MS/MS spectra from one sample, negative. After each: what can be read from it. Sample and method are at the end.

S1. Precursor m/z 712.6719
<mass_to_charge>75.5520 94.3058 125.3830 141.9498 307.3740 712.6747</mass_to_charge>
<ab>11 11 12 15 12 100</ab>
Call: Ion formula probably C44H88NO5-. The selected precursor is its M+2 isotope peak. Observed at 1154 s. Collision energy 30.

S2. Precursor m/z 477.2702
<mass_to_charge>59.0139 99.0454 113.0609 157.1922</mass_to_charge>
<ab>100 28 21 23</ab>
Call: Ion formula probably C23H41O10-. Another ion of the same compound would help confirm this. The spectrum may be mixed. Observed at 1156 s. Collision energy 30.
Annotated peaks: 113.0609 = C6H9O2-; 99.0454 = C5H7O2-; 59.0139 = C2H3O2-

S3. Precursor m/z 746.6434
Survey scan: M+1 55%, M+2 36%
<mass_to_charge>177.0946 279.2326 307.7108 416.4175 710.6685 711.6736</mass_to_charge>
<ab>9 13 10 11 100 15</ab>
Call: Probably Cer 44:0;O4, C44H89NO5, as [M+Cl]-. A better scan would help confirm this. Observed at 1153 s. Collision energy 30.
Annotated peaks: 710.6685 = C44H88NO5-; 279.2326 = C18H31O2-

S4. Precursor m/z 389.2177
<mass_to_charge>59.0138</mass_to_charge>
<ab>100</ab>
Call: Ion formula probably C19H33O8-. The spectrum may be mixed. Observed at 1153 s. Collision energy 30.
Annotated peaks: 59.0138 = C2H3O2-

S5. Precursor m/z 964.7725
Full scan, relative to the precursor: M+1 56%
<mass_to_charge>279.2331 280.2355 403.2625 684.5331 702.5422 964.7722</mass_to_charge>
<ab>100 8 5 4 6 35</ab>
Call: [M-H]- of C57H108NO8P; a weak lead is CCCCCC=CCC=CCCCCCCCC(=O)OC(COC=CCCCCCCCCCCCCCCCCCC)COP(=O)(O)OCCNC(=O)CCCCCCCCCCCCC or something close to it. Observed at 1152 s. Collision energy 30.
Ranked candidates for C57H108NO8P [M-H]-: CCCCCC=CCC=CCCCCCCCC(=O)OC(COC=CCCCCCCCCCCCCCCCC)COP(=O)(O)OCCNC(=O)CCCCCCCCCCCCCCC: 30%; CCCCCCC=CC=CCCCCCCCC(=O)OC(COC=CCCCCCCCCCCCCCC)COP(=O)(O)OCCNC(=O)CCCCCCCCCCCCCCCCC: 8%; CCCCCC=CCC=CCCCCCCCC(=O)OC(COC=CCCCCCCCCCCCCCCCCCC)COP(=O)(O)OCCNC(=O)CCCCCCCCCCCCC: 5%; CCCCCC=CCC=CCCCCCCCC(=O)OC(COC=CCCCCCCCCCCCCCCCCCCCC)COP(=O)(O)OCCNC(=O)CCCCCCCCCCC: 5%; not listed: 52%
Annotated peaks: 964.7722 = precursor; 684.5331 = C39H75NO6P-; 403.2625 = C21H40O5P-; 279.2331 = C18H31O2-

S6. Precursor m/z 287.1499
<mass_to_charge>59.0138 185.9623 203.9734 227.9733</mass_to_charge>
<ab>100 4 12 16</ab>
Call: Ion formula probably C14H23O6-. The spectrum may be mixed. Observed at 1157 s. Collision energy 30.
Annotated peaks: 59.0138 = C2H3O2-

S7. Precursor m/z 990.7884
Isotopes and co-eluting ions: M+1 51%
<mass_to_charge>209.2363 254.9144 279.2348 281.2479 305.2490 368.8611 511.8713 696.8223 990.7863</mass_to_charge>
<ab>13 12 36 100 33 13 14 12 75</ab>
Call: Ion formula probably C59H109NO8P-. A better scan would help confirm this. Observed at 1156 s. Collision energy 30.
Annotated peaks: 990.7863 = precursor; 305.2490 = C20H33O2-; 281.2479 = C18H33O2-

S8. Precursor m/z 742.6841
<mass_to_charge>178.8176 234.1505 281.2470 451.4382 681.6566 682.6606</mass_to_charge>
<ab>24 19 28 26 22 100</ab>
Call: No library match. Ranked ion formulas (unconfirmed): C47H88N3O3- (score 0.11, explains 86%). The spectrum may be mixed. Observed at 1152 s. Collision energy 30.

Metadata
Organism or sample type: Caenorhabditis elegans
Acquired on: Thermo Orbitrap ID-X Tribrid
Preparation in this study: ~5,000 day 1 adult worms, Folch extraction with LipidSplash standards; reversed phase C18 UHPLC (Accucore), Orbitrap ID-X, positive and negative ESI, data-dependent MS2.
Method: negative mode lipidomics, C18
Time: day 1 adult
Material: whole worms (day 1 adults)
Genotype: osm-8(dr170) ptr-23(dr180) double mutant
Medium: NGM plates with OP50, 51 mM NaCl
Data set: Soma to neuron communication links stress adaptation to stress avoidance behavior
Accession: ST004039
